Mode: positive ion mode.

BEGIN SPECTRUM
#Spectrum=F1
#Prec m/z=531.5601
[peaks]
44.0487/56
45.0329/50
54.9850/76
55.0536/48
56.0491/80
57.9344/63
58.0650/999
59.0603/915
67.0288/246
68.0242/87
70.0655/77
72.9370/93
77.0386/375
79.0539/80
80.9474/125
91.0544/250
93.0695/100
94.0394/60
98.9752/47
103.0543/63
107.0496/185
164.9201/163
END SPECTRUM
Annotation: Small ions: 107.0496 C7H7O+, 103.0543 C8H7+, 91.0544 C7H7+, 79.0539 C6H7+, 77.0386 C6H5+, 70.0655 C4H8N+, 68.0242 C2H2N3+, 67.0288 C3H3N2+, 59.0603 C2H7N2+, 58.0650 C3H8N+, 56.0491 C3H6N+. Possible markers: 91.0544 (benzyl or tropylium). Tentative formulas, best first: C36H71N2+ 0.49. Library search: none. RT 219 s.

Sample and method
Organism listed for the study: Water
Preparation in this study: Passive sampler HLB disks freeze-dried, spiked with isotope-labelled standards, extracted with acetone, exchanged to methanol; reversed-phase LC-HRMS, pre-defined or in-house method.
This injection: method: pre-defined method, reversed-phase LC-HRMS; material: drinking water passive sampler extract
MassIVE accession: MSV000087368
